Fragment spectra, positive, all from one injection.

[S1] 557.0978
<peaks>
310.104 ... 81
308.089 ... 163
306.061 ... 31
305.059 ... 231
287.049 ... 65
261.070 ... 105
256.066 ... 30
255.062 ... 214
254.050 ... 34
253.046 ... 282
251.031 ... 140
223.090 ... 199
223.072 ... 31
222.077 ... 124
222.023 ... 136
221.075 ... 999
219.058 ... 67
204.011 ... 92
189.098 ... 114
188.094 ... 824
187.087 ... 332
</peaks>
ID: No formula scored well. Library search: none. Observed at 12.5 min.

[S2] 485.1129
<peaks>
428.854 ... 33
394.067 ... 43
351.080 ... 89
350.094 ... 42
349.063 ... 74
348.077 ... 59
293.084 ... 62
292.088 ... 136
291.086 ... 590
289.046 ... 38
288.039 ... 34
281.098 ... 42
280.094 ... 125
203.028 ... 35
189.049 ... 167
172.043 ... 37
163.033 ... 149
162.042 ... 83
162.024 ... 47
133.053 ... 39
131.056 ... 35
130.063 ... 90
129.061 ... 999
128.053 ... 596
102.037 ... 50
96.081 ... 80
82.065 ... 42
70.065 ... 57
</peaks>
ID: By mass alone: 96.081 C6H10N+, 70.065 C4H8N+. No formula scored well. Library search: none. Observed at 12.6 min.

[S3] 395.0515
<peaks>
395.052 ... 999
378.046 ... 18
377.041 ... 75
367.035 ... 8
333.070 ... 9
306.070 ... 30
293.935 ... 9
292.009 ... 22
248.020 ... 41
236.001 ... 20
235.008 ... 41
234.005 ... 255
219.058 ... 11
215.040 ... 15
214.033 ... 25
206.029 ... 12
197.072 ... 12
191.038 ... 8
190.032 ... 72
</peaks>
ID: Best ion formula, uncertain: C20H15N2O3S2+. Observed at 12.4 min.
Annotated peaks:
214.033: C12H8NOS+
234.005: C11H8NOS2+
248.020: C12H10NOS2+
377.041: C20H13N2O2S2+ (H2O lost)
395.052: precursor

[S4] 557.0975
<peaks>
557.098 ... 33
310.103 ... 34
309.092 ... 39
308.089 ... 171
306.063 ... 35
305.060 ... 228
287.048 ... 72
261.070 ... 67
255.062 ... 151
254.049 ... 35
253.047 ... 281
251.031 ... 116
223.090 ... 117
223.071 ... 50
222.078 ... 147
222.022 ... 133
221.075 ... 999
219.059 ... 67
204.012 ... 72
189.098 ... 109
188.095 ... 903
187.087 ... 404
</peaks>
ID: No formula scored well. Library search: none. Observed at 12.5 min.

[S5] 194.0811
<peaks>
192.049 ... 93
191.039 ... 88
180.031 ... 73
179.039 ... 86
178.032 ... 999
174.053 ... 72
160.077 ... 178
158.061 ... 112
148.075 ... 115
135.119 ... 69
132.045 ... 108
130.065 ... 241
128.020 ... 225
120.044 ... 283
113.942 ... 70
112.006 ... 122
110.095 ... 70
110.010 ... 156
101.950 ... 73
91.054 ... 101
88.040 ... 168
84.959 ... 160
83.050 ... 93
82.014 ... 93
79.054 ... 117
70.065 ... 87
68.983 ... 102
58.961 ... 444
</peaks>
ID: Best ion formula, uncertain: C10H12NO3+. A better scan would help confirm this. Much of the strong signal is not assigned to this ion. Observed at 12.6 min.

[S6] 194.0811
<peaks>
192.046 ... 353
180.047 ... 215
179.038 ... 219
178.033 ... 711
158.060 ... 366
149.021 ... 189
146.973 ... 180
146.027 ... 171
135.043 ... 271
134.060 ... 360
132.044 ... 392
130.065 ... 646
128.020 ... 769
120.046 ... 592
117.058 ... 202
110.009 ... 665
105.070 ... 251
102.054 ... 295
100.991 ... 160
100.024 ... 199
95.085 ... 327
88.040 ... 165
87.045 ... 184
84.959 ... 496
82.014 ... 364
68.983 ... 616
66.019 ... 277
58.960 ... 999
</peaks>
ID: Likely formula C10H11NO3 ([M+H]+, ion C10H12NO3+). Much of the strong signal is not assigned to this ion. Observed at 12.5 min.

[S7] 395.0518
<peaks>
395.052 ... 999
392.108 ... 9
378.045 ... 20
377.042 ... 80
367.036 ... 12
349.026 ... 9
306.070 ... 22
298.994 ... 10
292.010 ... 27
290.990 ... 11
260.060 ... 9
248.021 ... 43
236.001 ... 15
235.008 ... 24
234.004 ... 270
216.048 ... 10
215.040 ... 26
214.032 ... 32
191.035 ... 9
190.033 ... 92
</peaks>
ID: Best ion formula, uncertain: C20H15N2O3S2+. Observed at 12.4 min.
Annotated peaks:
214.032: C12H8NOS+
234.004: C11H8NOS2+
248.021: C12H10NOS2+
290.990: C12H7N2O3S2+
292.010: C13H10NO3S2+
377.042: C20H13N2O2S2+ (H2O lost)
395.052: precursor

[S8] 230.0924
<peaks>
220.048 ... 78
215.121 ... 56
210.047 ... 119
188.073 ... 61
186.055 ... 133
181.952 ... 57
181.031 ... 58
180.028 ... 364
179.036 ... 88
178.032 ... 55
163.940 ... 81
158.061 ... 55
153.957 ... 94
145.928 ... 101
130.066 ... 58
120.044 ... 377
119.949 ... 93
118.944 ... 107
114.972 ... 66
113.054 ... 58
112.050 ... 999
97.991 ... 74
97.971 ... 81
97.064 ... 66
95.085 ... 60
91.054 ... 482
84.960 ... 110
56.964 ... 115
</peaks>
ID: Best ion formula, uncertain: C12H12N3O2+. Observed at 12.6 min.
Annotated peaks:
91.054: C7H7+
97.064: C6H9O+
112.050: C4H6N3O+
120.044: C7H6NO+
130.066: C9H8N+
186.055: C11H8NO2+ (CH4N2 lost)

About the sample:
Organism or sample type: Pseudomonas aeruginosa
Mass spectrometer: maXis
Preparation in this study: Cultures grown in DMBgly, KsB, MM9 or R4 media; extracts analysed by LC-MS/MS on a maXis qTOF.
Sample metadata: medium: DMBgly; strain: TUEPA
Study: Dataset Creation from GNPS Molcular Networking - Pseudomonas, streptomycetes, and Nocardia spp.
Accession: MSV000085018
